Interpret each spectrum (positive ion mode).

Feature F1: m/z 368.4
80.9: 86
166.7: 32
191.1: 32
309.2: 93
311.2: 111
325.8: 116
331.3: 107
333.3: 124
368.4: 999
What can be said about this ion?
Ion formula probably C25H54N+. This scan alone may not settle the call. Retention time: 7.5 min.

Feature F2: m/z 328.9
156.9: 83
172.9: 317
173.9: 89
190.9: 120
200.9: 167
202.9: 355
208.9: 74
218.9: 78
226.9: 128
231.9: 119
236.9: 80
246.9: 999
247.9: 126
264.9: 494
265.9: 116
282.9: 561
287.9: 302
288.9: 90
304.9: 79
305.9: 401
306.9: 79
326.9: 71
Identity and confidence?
Reads as inorganic or metal-containing ion. This scan alone may not settle the call. Estimated probability 0.68. Retention time: 10.0 min.

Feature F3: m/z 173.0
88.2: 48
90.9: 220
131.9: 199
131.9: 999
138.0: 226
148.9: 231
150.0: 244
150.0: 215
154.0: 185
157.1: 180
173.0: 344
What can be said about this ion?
Reads as inorganic or metal-containing ion. This scan alone may not settle the call. Estimated probability 0.61. Retention time: 6.1 min.

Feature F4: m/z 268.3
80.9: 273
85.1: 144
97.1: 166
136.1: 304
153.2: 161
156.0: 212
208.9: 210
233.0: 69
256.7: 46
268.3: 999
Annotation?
Ion formula probably C17H34NO+. Possibly formed in the source. Retention time: 8.4 min.

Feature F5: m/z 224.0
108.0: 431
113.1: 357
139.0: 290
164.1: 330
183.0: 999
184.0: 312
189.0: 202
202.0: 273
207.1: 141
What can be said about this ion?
Reads as inorganic or metal-containing ion. This scan alone may not settle the call. Estimated probability 0.73. Retention time: 8.4 min.

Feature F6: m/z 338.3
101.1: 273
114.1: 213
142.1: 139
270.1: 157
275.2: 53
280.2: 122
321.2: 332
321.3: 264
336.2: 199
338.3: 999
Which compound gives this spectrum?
Ion formula probably C22H44NO+. This scan alone may not settle the call. Retention time: 9.8 min.

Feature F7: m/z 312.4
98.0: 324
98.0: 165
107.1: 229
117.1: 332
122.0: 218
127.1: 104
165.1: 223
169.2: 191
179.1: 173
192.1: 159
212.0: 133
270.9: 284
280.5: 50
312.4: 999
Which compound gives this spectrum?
Composition C21H46N+; not identified further. This scan alone may not settle the call. Retention time: 6.6 min.

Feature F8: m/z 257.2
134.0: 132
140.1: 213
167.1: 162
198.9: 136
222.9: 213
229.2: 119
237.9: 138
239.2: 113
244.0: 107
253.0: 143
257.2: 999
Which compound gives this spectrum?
Ion formula probably C16H33O2+. This scan alone may not settle the call. Retention time: 3.9 min.

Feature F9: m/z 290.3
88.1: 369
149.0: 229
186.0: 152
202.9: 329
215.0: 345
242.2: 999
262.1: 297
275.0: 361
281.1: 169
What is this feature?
Ion formula probably C16H36NO3+. Another ion of the same compound would help confirm this. Retention time: 4.8 min.

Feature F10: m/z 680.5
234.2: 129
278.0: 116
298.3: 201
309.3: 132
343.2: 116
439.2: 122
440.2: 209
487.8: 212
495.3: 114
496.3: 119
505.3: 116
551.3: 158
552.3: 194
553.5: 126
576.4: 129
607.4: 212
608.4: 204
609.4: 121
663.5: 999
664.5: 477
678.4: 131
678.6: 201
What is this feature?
Ion formula probably C42H67NO4P+. This scan alone may not settle the call. Retention time: 9.5 min.

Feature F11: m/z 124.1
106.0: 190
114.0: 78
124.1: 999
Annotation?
Ion formula probably C6H10N3+. This scan alone may not settle the call. Retention time: 7.2 min.

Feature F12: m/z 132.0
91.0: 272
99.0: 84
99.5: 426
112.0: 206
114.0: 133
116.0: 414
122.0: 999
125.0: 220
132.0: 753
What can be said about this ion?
Reads as inorganic or metal-containing ion. This scan alone may not settle the call. Estimated probability 0.61. Retention time: 7.9 min.

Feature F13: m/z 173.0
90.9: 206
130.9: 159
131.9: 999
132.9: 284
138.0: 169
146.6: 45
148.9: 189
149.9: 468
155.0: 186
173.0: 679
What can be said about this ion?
Reads as inorganic or metal-containing ion. This scan alone may not settle the call. Estimated probability 0.65. Retention time: 5.7 min.

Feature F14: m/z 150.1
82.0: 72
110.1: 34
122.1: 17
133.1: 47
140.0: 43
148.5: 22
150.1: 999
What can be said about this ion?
Ion formula probably C10H16N+. This scan alone may not settle the call. Retention time: 9.9 min.

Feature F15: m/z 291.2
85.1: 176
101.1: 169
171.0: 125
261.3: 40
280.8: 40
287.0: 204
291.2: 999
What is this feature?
Ion formula probably C17H32NaO2+. Another ion of the same compound would help confirm this. Retention time: 6.2 min.

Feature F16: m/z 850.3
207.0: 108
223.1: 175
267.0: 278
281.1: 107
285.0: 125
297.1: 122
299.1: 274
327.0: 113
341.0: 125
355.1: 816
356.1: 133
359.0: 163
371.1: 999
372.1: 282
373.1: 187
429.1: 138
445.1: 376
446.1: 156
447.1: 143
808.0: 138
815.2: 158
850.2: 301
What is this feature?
Reads as siloxane background ion. This scan alone may not settle the call. Estimated probability 0.92. Retention time: 9.5 min.

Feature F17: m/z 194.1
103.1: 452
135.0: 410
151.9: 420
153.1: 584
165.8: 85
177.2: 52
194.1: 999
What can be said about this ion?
Ion formula probably C11H16NO2+. This scan alone may not settle the call. Retention time: 4.3 min.

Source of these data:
Mass spectrometer: maXis
Study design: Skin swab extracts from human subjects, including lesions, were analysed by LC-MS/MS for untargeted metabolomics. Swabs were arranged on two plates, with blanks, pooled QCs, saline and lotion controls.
Run type: blank
Title: skin swabs
Keywords: skin swabs, lesions
